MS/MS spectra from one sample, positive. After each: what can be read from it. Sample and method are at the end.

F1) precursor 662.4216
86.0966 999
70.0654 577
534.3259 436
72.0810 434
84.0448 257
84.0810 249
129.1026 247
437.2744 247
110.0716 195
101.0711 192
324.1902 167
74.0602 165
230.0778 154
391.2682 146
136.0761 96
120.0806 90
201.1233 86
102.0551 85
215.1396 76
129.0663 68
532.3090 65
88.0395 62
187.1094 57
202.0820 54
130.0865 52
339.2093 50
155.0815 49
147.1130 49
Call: Best ion formula, uncertain: C31H57N7NaO7+. Retention 2.5 min.
Peak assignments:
- 70.0654: C4H8N+
- 72.0810: C4H10N+
- 74.0602: C3H8NO+
- 84.0448: C4H6NO+
- 84.0810: C5H10N+
- 86.0966: C5H12N+
- 88.0395: C3H6NO2+
- 101.0711: C4H9N2O+
- 102.0551: C4H8NO2+
- 110.0716: C5H8N3+
- 120.0806: C8H10N+
- 129.0663: C5H9N2O2+
- 129.1026: C6H13N2O+
- 130.0865: C6H12NO2+
- 136.0761: C8H10NO+
- 147.1130: C6H15N2O2+
- 155.0815: C7H11N2O2+
- 187.1094: C11H16NaO+
- 201.1233: C9H17N2O3+
- 215.1396: C10H19N2O3+
- 532.3090: C25H43N5NaO6+
- 534.3259: C25H45N5NaO6+

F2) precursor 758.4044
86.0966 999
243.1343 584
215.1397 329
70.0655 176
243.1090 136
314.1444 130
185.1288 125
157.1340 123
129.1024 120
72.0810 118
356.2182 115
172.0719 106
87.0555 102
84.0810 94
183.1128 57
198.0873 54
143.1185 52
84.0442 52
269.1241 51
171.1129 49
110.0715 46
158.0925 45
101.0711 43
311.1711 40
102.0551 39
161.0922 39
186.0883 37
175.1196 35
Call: Best ion formula, uncertain: C32H56N9O12+. Retention 2.5 min.
Peak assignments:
- 70.0655: C4H8N+
- 72.0810: C4H10N+
- 84.0442: C4H6NO+
- 84.0810: C5H10N+
- 86.0966: C5H12N+
- 87.0555: C3H7N2O+
- 101.0711: C4H9N2O+
- 110.0715: C5H8N3+
- 129.1024: C6H13N2O+
- 143.1185: C7H15N2O+
- 157.1340: C8H17N2O+
- 158.0925: C6H12N3O2+
- 171.1129: C8H15N2O2+
- 172.0719: C6H10N3O3+
- 183.1128: C9H15N2O2+
- 185.1288: C9H17N2O2+
- 198.0873: C8H12N3O3+
- 215.1397: C10H19N2O3+
- 243.1090: C9H15N4O4+
- 243.1343: C11H19N2O4+
- 314.1444: C11H24NO9+

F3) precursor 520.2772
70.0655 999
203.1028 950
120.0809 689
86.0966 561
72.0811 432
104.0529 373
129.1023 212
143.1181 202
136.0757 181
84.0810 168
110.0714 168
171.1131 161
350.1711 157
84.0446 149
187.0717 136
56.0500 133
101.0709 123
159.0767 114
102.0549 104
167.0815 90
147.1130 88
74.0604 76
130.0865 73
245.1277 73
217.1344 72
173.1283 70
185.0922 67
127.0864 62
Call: Ion C25H38N5O7+, likely [M+H]+ of C25H37N5O7; structure open. Retention 2.6 min.
Peak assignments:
- 56.0500: C3H6N+
- 70.0655: C4H8N+
- 72.0811: C4H10N+
- 74.0604: C3H8NO+
- 84.0446: C4H6NO+
- 84.0810: C5H10N+
- 86.0966: C5H12N+
- 101.0709: C4H9N2O+
- 102.0549: C4H8NO2+
- 110.0714: C5H8N3+
- 120.0809: C8H10N+
- 127.0864: C6H11N2O+
- 129.1023: C6H13N2O+
- 130.0865: C6H12NO2+
- 136.0757: C8H10NO+
- 143.1181: C7H15N2O+
- 147.1130: C6H15N2O2+
- 159.0767: C6H11N2O3+
- 167.0815: C8H11N2O2+
- 171.1131: C8H15N2O2+
- 173.1283: C8H17N2O2+
- 185.0922: C8H13N2O3+
- 187.0717: C7H11N2O4+
- 203.1028: C8H15N2O4+
- 217.1344: C13H17N2O+
- 350.1711: C17H24N3O5+

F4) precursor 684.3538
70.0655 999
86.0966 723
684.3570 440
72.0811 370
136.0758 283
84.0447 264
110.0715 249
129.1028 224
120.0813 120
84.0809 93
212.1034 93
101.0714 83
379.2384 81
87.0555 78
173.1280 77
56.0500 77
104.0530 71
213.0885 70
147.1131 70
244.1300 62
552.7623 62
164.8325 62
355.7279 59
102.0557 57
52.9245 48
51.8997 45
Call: Best ion formula, uncertain: C28H51N7NaO11+. This ion alone may not settle the call. Retention 2.6 min.
Peak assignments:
- 56.0500: C3H6N+
- 70.0655: C4H8N+
- 72.0811: C4H10N+
- 84.0447: C4H6NO+
- 84.0809: C5H10N+
- 86.0966: C5H12N+
- 87.0555: C3H7N2O+
- 101.0714: C4H9N2O+
- 102.0557: C4H8NO2+
- 110.0715: C5H8N3+
- 120.0813: C8H10N+
- 129.1028: C6H13N2O+
- 136.0758: C8H10NO+
- 147.1131: C6H15N2O2+
- 173.1280: C8H17N2O2+
- 212.1034: C9H14N3O3+
- 684.3570: C28H51N7NaO11+ (precursor)

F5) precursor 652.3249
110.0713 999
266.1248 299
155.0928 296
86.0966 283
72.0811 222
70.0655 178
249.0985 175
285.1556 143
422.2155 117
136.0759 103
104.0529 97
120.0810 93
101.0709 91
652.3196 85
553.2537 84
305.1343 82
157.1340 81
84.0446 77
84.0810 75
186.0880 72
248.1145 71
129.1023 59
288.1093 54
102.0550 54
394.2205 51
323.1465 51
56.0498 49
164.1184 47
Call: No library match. Formula: undetermined. By mass alone: 157.1340 C8H17N2O+, 155.0928 C6H11N4O+, 136.0759 C8H10NO+, 129.1023 C6H13N2O+, 120.0810 C8H10N+, 110.0713 C5H8N3+, 102.0550 C4H8NO2+, 101.0709 C4H9N2O+, 86.0966 C5H12N+, 84.0810 C5H10N+, 84.0446 C4H6NO+, 72.0811 C4H10N+, 70.0655 C4H8N+. Retention 2.6 min.

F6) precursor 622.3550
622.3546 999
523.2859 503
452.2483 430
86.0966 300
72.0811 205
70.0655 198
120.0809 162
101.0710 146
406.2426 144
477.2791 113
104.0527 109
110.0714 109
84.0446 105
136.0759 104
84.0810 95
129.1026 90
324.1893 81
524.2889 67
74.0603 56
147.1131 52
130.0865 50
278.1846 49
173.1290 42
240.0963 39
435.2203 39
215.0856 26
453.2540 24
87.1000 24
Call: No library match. Tentative formulas, best first: C28H52N3O12+ 0.36. By mass alone: 173.1290 C8H17N2O2+, 147.1131 C6H15N2O2+, 136.0759 C8H10NO+, 130.0865 C6H12NO2+, 129.1026 C6H13N2O+, 120.0809 C8H10N+, 110.0714 C5H8N3+, 101.0710 C4H9N2O+, 86.0966 C5H12N+, 84.0810 C5H10N+, 84.0446 C4H6NO+, 74.0603 C3H8NO+, 72.0811 C4H10N+, 70.0655 C4H8N+. Retention 2.6 min.

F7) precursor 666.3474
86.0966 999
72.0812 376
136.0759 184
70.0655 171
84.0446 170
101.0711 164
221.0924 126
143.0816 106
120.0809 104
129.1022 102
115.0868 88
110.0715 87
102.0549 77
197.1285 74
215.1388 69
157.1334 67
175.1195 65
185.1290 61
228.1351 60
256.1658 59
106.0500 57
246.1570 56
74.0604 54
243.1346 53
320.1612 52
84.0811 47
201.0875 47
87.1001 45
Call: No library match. Formula: undetermined. By mass alone: 143.0816 C6H11N2O2+, 136.0759 C8H10NO+, 120.0809 C8H10N+, 115.0868 C5H11N2O+, 110.0715 C5H8N3+, 106.0500 C3H8NO3+, 102.0549 C4H8NO2+, 101.0711 C4H9N2O+, 86.0966 C5H12N+, 84.0446 C4H6NO+, 74.0604 C3H8NO+, 72.0812 C4H10N+, 70.0655 C4H8N+. Retention 2.6 min.

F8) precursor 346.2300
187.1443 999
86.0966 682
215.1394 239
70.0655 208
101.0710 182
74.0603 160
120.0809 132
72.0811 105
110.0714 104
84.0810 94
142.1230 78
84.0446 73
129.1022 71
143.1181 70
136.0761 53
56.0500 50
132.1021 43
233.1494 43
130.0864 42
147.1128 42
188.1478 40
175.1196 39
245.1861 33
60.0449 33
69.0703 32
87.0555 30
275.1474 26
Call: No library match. Formula: undetermined. By mass alone: 143.1181 C7H15N2O+, 142.1230 C8H16NO+, 136.0761 C8H10NO+, 129.1022 C6H13N2O+, 120.0809 C8H10N+, 110.0714 C5H8N3+, 101.0710 C4H9N2O+, 86.0966 C5H12N+, 84.0810 C5H10N+, 84.0446 C4H6NO+, 74.0603 C3H8NO+, 72.0811 C4H10N+, 70.0655 C4H8N+, 56.0500 C3H6N+. Retention 2.6 min.

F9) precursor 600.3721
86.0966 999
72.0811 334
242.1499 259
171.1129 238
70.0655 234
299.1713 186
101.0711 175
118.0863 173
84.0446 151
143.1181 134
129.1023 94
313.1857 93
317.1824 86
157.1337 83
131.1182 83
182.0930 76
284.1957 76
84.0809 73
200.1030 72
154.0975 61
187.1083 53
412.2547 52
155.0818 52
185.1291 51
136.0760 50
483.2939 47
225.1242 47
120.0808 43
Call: Ion C27H50N7O8+, likely [M+H]+ of C27H49N7O8; structure open. Retention 2.6 min.
Peak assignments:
- 70.0655: C4H8N+
- 72.0811: C4H10N+
- 84.0446: C4H6NO+
- 84.0809: C5H10N+
- 86.0966: C5H12N+
- 101.0711: C4H9N2O+
- 118.0863: C5H12NO2+
- 120.0808: C8H10N+
- 129.1023: C6H13N2O+
- 131.1182: C6H15N2O+
- 136.0760: C8H10NO+
- 143.1181: C7H15N2O+
- 154.0975: C7H12N3O+
- 155.0818: C7H11N2O2+
- 157.1337: C8H17N2O+
- 171.1129: C8H15N2O2+
- 182.0930: C8H12N3O2+
- 185.1291: C9H17N2O2+
- 187.1083: C8H15N2O3+
- 200.1030: C8H14N3O3+
- 225.1242: C11H17N2O3+
- 242.1499: C11H20N3O3+
- 313.1857: C13H29O8+
- 317.1824: C13H25N4O5+
- 412.2547: C19H34N5O5+

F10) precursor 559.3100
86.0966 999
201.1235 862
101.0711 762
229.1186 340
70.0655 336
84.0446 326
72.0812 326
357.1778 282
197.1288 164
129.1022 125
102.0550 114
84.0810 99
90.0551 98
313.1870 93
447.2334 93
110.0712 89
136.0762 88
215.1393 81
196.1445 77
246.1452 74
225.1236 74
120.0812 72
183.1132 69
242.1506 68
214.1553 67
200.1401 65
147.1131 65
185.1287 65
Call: Ion C24H43N6O9+, likely [M+H]+ of C24H42N6O9; structure open. Retention 2.6 min.
Ranked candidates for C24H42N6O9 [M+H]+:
- 10% CC(C)CC(NC(=O)C(N)CC(=O)O)C(=O)NC(CCC(N)=O)C(=O)NC(CC(C)C)C(=O)NC(C)C(=O)O (in silico)
- 90% none of these
Peak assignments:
- 70.0655: C4H8N+
- 72.0812: C4H10N+
- 84.0446: C4H6NO+
- 84.0810: C5H10N+
- 86.0966: C5H12N+
- 90.0551: C3H8NO2+
- 101.0711: C4H9N2O+
- 102.0550: C4H8NO2+
- 110.0712: C5H8N3+
- 120.0812: C8H10N+
- 129.1022: C6H13N2O+
- 136.0762: C8H10NO+
- 147.1131: C6H15N2O2+
- 183.1132: C9H15N2O2+
- 185.1287: C9H17N2O2+
- 196.1445: C10H18N3O+
- 197.1288: C10H17N2O2+
- 200.1401: C9H18N3O2+
- 201.1235: C9H17N2O3+
- 214.1553: C10H20N3O2+
- 215.1393: C10H19N2O3+
- 225.1236: C11H17N2O3+
- 229.1186: C10H17N2O4+
- 242.1506: C11H20N3O3+
- 246.1452: C10H20N3O4+
- 357.1778: C15H25N4O6+
- 447.2334: C20H35N2O9+

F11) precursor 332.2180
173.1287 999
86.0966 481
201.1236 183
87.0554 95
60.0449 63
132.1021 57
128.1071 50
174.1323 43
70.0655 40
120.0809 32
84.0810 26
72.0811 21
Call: [M+H]+ of C15H29N3O5; a weak lead is Ser-Ile-Leu, CCC(C)C(NC(=O)C(N)CO)C(=O)NC(CC(C)C)C(=O)O or something close to it. Class: Carboxylic acids and derivatives. Retention 2.6 min.
Ranked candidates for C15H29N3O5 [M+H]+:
- 16% Ser-Ile-Ile, CCC(C)C(NC(=O)C(NC(=O)C(N)CO)C(C)CC)C(=O)O
- 10% Ser-Ile-Leu, CCC(C)C(NC(=O)C(N)CO)C(=O)NC(CC(C)C)C(=O)O
- 4% Ser-Leu-Leu, CC(C)CC(NC(=O)C(CC(C)C)NC(=O)C(N)CO)C(=O)O
- 4% Ser-Leu-Ile, CCC(C)C(NC(=O)C(CC(C)C)NC(=O)C(N)CO)C(=O)O
- 66% none of these
Peak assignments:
- 60.0449: C2H6NO+
- 86.0966: C5H12N+
- 87.0554: C3H7N2O+
- 128.1071: C7H14NO+
- 132.1021: C6H14NO2+
- 173.1287: C8H17N2O2+
- 201.1236: C9H17N2O3+

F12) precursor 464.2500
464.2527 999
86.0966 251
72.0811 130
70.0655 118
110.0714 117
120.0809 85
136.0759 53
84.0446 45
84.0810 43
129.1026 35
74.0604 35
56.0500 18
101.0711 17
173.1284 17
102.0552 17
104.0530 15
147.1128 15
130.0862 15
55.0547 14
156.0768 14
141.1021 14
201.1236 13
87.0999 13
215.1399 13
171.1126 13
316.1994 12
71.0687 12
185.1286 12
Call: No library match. Tentative formulas, best first: C22H34N5O6+ 0.20. By mass alone: 156.0768 C6H10N3O2+, 147.1128 C6H15N2O2+, 136.0759 C8H10NO+, 129.1026 C6H13N2O+, 120.0809 C8H10N+, 110.0714 C5H8N3+, 102.0552 C4H8NO2+, 101.0711 C4H9N2O+, 86.0966 C5H12N+, 84.0810 C5H10N+, 84.0446 C4H6NO+, 74.0604 C3H8NO+, 72.0811 C4H10N+, 70.0655 C4H8N+, 56.0500 C3H6N+, 55.0547 C4H7+. Retention 2.7 min.

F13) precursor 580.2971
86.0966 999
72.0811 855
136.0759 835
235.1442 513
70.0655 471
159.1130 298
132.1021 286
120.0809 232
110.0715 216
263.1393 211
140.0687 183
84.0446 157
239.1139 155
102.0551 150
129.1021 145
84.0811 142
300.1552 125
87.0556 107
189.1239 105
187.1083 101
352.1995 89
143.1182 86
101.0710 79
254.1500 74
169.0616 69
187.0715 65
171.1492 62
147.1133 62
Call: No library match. Formula: undetermined. By mass alone: 159.1130 C7H15N2O2+, 147.1133 C6H15N2O2+, 143.1182 C7H15N2O+, 136.0759 C8H10NO+, 132.1021 C6H14NO2+, 120.0809 C8H10N+, 110.0715 C5H8N3+, 102.0551 C4H8NO2+, 101.0710 C4H9N2O+, 87.0556 C3H7N2O+, 86.0966 C5H12N+, 84.0811 C5H10N+, 84.0446 C4H6NO+, 72.0811 C4H10N+, 70.0655 C4H8N+. Retention 2.7 min.

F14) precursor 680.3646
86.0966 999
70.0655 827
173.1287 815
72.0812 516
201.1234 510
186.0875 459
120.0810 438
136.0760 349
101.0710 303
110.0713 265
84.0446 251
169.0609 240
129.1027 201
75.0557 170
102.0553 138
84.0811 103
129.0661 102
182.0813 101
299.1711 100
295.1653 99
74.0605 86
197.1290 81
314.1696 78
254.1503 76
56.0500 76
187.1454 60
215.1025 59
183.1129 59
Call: Best ion formula, uncertain: C31H50N7O10+. Retention 2.7 min.
Peak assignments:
- 56.0500: C3H6N+
- 70.0655: C4H8N+
- 72.0812: C4H10N+
- 74.0605: C3H8NO+
- 75.0557: C2H7N2O+
- 84.0446: C4H6NO+
- 84.0811: C5H10N+
- 86.0966: C5H12N+
- 101.0710: C4H9N2O+
- 102.0553: C4H8NO2+
- 110.0713: C5H8N3+
- 120.0810: C8H10N+
- 129.0661: C5H9N2O2+
- 129.1027: C6H13N2O+
- 136.0760: C8H10NO+
- 169.0609: C7H9N2O3+
- 173.1287: C8H17N2O2+
- 182.0813: C9H12NO3+
- 183.1129: C9H15N2O2+
- 186.0875: C7H12N3O3+
- 197.1290: C10H17N2O2+
- 201.1234: C9H17N2O3+
- 215.1025: C9H15N2O4+
- 254.1503: C12H20N3O3+
- 295.1653: C15H23N2O4+

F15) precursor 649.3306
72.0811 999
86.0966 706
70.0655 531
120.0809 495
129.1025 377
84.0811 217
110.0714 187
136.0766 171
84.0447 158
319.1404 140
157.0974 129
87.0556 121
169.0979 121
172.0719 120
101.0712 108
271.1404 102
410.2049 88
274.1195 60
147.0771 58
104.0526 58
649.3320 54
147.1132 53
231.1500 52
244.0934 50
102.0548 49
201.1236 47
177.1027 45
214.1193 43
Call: Ion C29H45N8O9+, likely [M+H]+ of C29H44N8O9; structure open. Retention 2.7 min.
Peak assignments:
- 70.0655: C4H8N+
- 72.0811: C4H10N+
- 84.0447: C4H6NO+
- 84.0811: C5H10N+
- 86.0966: C5H12N+
- 87.0556: C3H7N2O+
- 101.0712: C4H9N2O+
- 102.0548: C4H8NO2+
- 110.0714: C5H8N3+
- 120.0809: C8H10N+
- 129.1025: C6H13N2O+
- 136.0766: C8H10NO+
- 147.0771: C5H11N2O3+
- 147.1132: C6H15N2O2+
- 157.0974: C7H13N2O2+
- 169.0979: C8H13N2O2+
- 172.0719: C6H10N3O3+
- 177.1027: C10H13N2O+
- 201.1236: C9H17N2O3+
- 214.1193: C9H16N3O3+
- 231.1500: C14H19N2O+
- 274.1195: C14H16N3O3+
- 410.2049: C18H28N5O6+
- 649.3320: C29H45N8O9+ (precursor)

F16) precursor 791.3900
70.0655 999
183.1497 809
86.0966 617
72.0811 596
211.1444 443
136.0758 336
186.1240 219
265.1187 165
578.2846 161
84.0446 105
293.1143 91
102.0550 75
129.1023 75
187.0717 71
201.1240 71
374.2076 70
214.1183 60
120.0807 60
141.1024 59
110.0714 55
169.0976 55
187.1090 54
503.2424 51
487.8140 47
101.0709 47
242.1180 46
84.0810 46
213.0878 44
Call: Ion C36H55N8O12+, likely [M+H]+ of C36H54N8O12; structure open. Class: Polypeptides. Retention 2.7 min.
Peak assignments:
- 70.0655: C4H8N+
- 72.0811: C4H10N+
- 84.0446: C4H6NO+
- 84.0810: C5H10N+
- 86.0966: C5H12N+
- 101.0709: C4H9N2O+
- 102.0550: C4H8NO2+
- 110.0714: C5H8N3+
- 120.0807: C8H10N+
- 129.1023: C6H13N2O+
- 136.0758: C8H10NO+
- 141.1024: C7H13N2O+
- 169.0976: C8H13N2O2+
- 183.1497: C10H19N2O+
- 186.1240: C8H16N3O2+
- 187.0717: C7H11N2O4+
- 201.1240: C9H17N2O3+
- 211.1444: C11H19N2O2+
- 214.1183: C9H16N3O3+
- 242.1180: C15H16NO2+

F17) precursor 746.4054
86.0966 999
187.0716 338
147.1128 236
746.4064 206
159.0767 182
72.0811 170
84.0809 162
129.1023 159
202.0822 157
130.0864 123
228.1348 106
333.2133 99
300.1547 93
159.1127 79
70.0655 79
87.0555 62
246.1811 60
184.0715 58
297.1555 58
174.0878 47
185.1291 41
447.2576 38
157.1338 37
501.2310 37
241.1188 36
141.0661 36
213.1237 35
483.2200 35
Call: Best ion formula, uncertain: C31H56N9O12+. Retention 2.7 min.
Peak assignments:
- 70.0655: C4H8N+
- 72.0811: C4H10N+
- 84.0809: C5H10N+
- 86.0966: C5H12N+
- 87.0555: C3H7N2O+
- 129.1023: C6H13N2O+
- 130.0864: C6H12NO2+
- 147.1128: C6H15N2O2+
- 159.0767: C6H11N2O3+
- 159.1127: C7H15N2O2+
- 174.0878: C6H12N3O3+
- 184.0715: C7H10N3O3+
- 185.1291: C9H17N2O2+
- 187.0716: C7H11N2O4+
- 202.0822: C7H12N3O4+
- 228.1348: C10H18N3O3+
- 246.1811: C11H24N3O3+
- 333.2133: C14H29N4O5+
- 746.4064: C31H56N9O12+ (precursor)

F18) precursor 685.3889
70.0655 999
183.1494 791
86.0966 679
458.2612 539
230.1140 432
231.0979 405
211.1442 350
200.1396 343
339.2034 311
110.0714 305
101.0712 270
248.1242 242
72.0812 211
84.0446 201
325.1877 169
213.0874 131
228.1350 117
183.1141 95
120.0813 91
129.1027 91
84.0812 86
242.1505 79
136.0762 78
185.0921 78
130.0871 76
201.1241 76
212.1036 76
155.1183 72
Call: Best ion formula, uncertain: C30H53N8O10+. Retention 2.7 min.
Peak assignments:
- 70.0655: C4H8N+
- 72.0812: C4H10N+
- 84.0446: C4H6NO+
- 84.0812: C5H10N+
- 86.0966: C5H12N+
- 101.0712: C4H9N2O+
- 110.0714: C5H8N3+
- 120.0813: C8H10N+
- 129.1027: C6H13N2O+
- 130.0871: C6H12NO2+
- 136.0762: C8H10NO+
- 155.1183: C8H15N2O+
- 183.1494: C10H19N2O+
- 185.0921: C8H13N2O3+
- 200.1396: C9H18N3O2+
- 201.1241: C9H17N2O3+
- 211.1442: C11H19N2O2+
- 212.1036: C9H14N3O3+
- 213.0874: C9H13N2O4+
- 228.1350: C10H18N3O3+
- 230.1140: C9H16N3O4+
- 231.0979: C9H15N2O5+
- 242.1505: C11H20N3O3+
- 248.1242: C9H18N3O5+
- 458.2612: C20H36N5O7+

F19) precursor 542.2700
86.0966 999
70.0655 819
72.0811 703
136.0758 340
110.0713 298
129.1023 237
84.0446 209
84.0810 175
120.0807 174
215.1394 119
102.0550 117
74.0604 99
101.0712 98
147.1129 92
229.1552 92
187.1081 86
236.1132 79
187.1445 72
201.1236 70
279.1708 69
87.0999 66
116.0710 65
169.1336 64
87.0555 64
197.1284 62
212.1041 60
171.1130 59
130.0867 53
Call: Ion C25H40N3O10+, likely [M+H]+ of C25H39N3O10; structure open. Class: Carboxylic acids and derivatives. Retention 2.7 min.
Ranked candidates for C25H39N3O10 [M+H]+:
- 17% CCC(C)C(NC(=O)C(NCC(=O)C(O)C(O)C(O)CO)C(C)O)C(=O)NC(Cc1ccccc1)C(=O)O (in silico)
- 83% none of these
Peak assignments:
- 70.0655: C4H8N+
- 72.0811: C4H10N+
- 74.0604: C3H8NO+
- 84.0446: C4H6NO+
- 84.0810: C5H10N+
- 86.0966: C5H12N+
- 87.0555: C3H7N2O+
- 101.0712: C4H9N2O+
- 102.0550: C4H8NO2+
- 110.0713: C5H8N3+
- 116.0710: C5H10NO2+
- 120.0807: C8H10N+
- 129.1023: C6H13N2O+
- 130.0867: C6H12NO2+
- 136.0758: C8H10NO+
- 147.1129: C6H15N2O2+
- 169.1336: C9H17N2O+
- 171.1130: C8H15N2O2+
- 187.1081: C8H15N2O3+
- 187.1445: C9H19N2O2+
- 197.1284: C10H17N2O2+
- 201.1236: C9H17N2O3+
- 212.1041: C9H14N3O3+
- 215.1394: C10H19N2O3+
- 229.1552: C11H21N2O3+
- 236.1132: C9H18NO6+
- 279.1708: C15H23N2O3+

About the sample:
Organism: Mus musculus
Acquired on: Q Exactive
Study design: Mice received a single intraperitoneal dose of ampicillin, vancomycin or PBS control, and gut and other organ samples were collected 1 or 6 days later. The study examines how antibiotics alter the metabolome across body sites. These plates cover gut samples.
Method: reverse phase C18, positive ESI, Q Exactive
Extract: methanol-water (1:1)
Title: ABX 3D Mouse Plates 1-16
Tags: 3DMouse
